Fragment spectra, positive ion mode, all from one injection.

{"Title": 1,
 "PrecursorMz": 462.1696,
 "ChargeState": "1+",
 "msms": [[462.1685,12,"precursor"],[418.1802,100,"C21H28N3O4S+ loss of CO2"],[359.1066,10,"C18H19N2O4S+ loss of C4H9NO2"],[327.0797,8,"C17H15N2O3S+ loss of C5H13NO3"],[299.0847,11,"C16H15N2O2S+ loss of C6H13NO4"],[296.1058,4,"C13H18N3O3S+ loss of C9H10O3"],[278.1500,19,"C14H20N3O3+ loss of C8H8O3S"],[271.0901,5,"C15H15N2OS+ loss of C7H13NO5"],[233.0753,4,"C12H13N2OS+"],[186.1064,9,"C8H16N3S+"],[185.0985,17],[179.0276,12,"C8H7N2OS+"],[167.0276,36,"C7H7N2OS+"],[139.0324,6,"C6H7N2S+"],[133.0761,8,"C8H9N2+"],[133.0650,13,"C9H9O+"],[127.0325,16,"C5H7N2S+"],[107.0493,5,"C7H7O+"]]}
Annotation: Best ion formula, uncertain: C22H28N3O6S+. Estimated probability 0.53. Observed at 168 s.

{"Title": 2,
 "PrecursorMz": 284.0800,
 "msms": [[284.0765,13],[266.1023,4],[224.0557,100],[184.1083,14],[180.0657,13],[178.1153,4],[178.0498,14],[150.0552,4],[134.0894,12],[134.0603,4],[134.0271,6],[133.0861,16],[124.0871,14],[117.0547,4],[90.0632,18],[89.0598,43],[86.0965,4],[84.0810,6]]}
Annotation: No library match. No confident formula. Small ions: 133.0861 C6H13O3+, 124.0871 C6H10N3+, 89.0598 C4H9O2+, 84.0810 C5H10N+. Observed at 170 s.

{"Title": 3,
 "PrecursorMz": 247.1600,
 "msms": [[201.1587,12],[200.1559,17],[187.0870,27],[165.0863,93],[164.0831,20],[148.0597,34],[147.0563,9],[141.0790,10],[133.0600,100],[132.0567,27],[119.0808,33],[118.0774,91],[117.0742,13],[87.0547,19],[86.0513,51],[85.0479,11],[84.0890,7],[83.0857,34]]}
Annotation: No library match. No confident formula. Observed at 172 s.

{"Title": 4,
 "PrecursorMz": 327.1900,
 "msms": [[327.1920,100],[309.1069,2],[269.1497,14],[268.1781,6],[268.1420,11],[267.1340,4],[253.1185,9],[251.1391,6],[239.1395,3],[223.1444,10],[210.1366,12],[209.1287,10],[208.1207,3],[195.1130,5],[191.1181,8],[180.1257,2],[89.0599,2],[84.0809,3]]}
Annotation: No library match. No confident formula. Small ions: 89.0599 C4H9O2+, 84.0809 C5H10N+. Observed at 173 s.

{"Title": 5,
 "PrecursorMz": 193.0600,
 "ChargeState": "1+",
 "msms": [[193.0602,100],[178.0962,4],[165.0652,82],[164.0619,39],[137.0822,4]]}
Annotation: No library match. No confident formula. Mass differences fit CO to 165.0652. Observed at 174 s.

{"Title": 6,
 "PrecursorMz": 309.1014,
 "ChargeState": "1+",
 "msms": [[309.1019,100,"precursor"],[291.1339,6],[291.0974,4],[123.0792,98,"C6H9N3+•"],[122.0714,36,"C6H8N3+ loss of C7H9NO3S"],[84.0810,2],[81.0449,9,"C4H5N2+"]]}
Annotation: Best ion formula, uncertain: C13H17N4O3S+. Estimated probability 0.66. Observed at 177 s.
Structure candidates, most likely first: cycotiamine, CC(=C1CCOC(=O)S1)N(C=O)Cc1cnc(C)nc1N as [M+H]+ (0.30) | Cc1ncc(C[n+]2csc(CCOC(=O)O)c2C)c(N)n1 as [M]+ (in silico) (0.06) | other (0.64)

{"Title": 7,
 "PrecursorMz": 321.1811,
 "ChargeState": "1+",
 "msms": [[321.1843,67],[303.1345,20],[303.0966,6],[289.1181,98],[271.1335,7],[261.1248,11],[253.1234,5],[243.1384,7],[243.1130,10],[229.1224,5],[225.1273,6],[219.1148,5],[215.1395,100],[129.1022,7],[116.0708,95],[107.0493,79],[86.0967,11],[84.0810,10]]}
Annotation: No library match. No confident formula. Small ions: 129.1022 C6H13N2O+, 116.0708 C5H10NO2+, 107.0493 C7H7O+, 86.0967 C5H12N+, 84.0810 C5H10N+. Observed at 177 s.

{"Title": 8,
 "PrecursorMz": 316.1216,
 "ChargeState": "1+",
 "msms": [[210.0797,81,"C7H16NO4S+ loss of C7H6O"],[193.0531,100,"C7H13O4S+ loss of C7H9NO"],[121.0319,30,"C4H9O2S+ loss of C10H13NO3"],[107.0492,39,"C7H7O+"],[103.0213,4],[89.0598,28,"C4H9O2+"],[86.0965,2]]}
Annotation: C14H22NO5S+; most likely C14H21NO5S as [M+H]+. No structure assigned. Estimated probability 0.80. Observed at 177 s.

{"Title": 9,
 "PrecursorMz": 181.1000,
 "msms": [[181.0972,14,"precursor"],[164.0704,19,"C9H10NO2+ loss of NH3"],[163.0866,4],[153.1023,7,"C8H13N2O+ loss of CO"],[136.0759,34,"C8H10NO+ loss of CH3NO"],[132.0527,3],[122.0602,39,"C7H8NO+ loss of C2H5NO"],[121.0843,100],[120.0810,24,"C8H10N+ loss of CH3NO2"],[108.0809,3],[107.0492,2],[104.0576,2],[94.0652,3]]}
Annotation: Ion formula C9H13N2O2+; adduct and structure open. Estimated probability 0.92. Observed at 178 s.

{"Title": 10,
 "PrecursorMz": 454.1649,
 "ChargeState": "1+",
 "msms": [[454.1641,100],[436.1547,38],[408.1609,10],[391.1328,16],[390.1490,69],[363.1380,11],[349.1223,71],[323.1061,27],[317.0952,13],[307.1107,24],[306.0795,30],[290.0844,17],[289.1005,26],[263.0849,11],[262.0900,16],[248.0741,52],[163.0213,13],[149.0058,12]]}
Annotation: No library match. Candidate ion formulas, none certain: C20H28N3O7S+ (score 0.87, explains 100%). Top candidate: [M+H]+ of C20H27N3O7S. If C20H28N3O7S+: main product ions: 436.1547 C20H26N3O6S+, 408.1609 C19H26N3O5S+, 391.1328 C19H23N2O5S+, 390.1490 C19H24N3O4S+, 363.1380 C18H23N2O4S+, 349.1223 C17H21N2O4S+, 323.1061 C15H19N2O4S+, 317.0952 C16H17N2O3S+, 307.1107 C15H19N2O3S+, 306.0795 C15H16NO4S+, 290.0844 C15H16NO3S+, 289.1005 C15H17N2O2S+, 263.0849 C13H15N2O2S+, 262.0900 C14H16NO2S+, 248.0741 C13H14NO2S+, 163.0213 C9H7OS+, 149.0058 C8H5OS+. Mass differences fit H2O to 436.1547, CH2O2 to 408.1609, CH2O2 + H2O to 390.1490. Observed at 181 s.

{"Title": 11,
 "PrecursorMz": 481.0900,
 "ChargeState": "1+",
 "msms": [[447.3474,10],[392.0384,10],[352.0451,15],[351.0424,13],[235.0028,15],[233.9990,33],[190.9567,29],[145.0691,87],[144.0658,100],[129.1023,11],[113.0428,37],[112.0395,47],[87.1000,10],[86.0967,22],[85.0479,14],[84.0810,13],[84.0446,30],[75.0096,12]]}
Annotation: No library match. No confident formula. Small ions: 144.0658 C6H10NO3+, 129.1023 C6H13N2O+, 112.0395 C5H6NO2+, 86.0967 C5H12N+, 84.0810 C5H10N+, 84.0446 C4H6NO+. Observed at 182 s.

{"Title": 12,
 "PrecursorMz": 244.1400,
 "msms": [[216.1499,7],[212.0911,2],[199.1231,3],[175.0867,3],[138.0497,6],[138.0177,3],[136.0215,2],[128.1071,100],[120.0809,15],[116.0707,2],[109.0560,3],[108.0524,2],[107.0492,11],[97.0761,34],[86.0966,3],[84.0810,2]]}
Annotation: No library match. Candidate ion formulas, none certain: C9H18N5O3+ (score 0.13, explains 67%). Small ions: 97.0761 C5H9N2+. Observed at 182 s.

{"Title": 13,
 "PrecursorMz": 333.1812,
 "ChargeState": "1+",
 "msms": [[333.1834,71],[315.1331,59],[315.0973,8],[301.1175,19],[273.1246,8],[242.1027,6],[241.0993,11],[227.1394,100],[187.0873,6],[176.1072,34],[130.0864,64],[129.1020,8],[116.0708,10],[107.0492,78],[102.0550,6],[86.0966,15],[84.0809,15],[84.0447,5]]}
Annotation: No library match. Candidate ion formulas, none certain: C18H25N2O4+ (score 0.27, explains 73%). Small ions: 130.0864 C6H12NO2+, 129.1020 C6H13N2O+, 116.0708 C5H10NO2+, 107.0492 C7H7O+, 102.0550 C4H8NO2+, 86.0966 C5H12N+, 84.0809 C5H10N+, 84.0447 C4H6NO+. Observed at 183 s.

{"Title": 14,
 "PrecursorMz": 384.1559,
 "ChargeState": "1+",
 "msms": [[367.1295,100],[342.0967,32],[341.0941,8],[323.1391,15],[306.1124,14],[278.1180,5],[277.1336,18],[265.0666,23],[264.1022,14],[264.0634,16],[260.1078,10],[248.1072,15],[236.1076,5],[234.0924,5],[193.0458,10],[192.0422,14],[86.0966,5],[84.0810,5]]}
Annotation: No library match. No confident formula. Mass differences fit NH3 to 367.1295. Small ions: 84.0810 C5H10N+. Observed at 184 s.

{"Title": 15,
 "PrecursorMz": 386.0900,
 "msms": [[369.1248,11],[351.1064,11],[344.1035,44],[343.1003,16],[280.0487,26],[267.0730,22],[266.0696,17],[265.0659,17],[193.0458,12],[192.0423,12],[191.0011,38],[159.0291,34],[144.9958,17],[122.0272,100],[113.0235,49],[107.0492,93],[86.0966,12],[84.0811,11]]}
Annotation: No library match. No confident formula. Small ions: 159.0291 C6H7O5+, 113.0235 C5H5O3+, 107.0492 C7H7O+, 86.0966 C5H12N+, 84.0811 C5H10N+. Observed at 184 s.

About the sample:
Source given for the study: environmental samples
Instrument: Q Exactive
Preparation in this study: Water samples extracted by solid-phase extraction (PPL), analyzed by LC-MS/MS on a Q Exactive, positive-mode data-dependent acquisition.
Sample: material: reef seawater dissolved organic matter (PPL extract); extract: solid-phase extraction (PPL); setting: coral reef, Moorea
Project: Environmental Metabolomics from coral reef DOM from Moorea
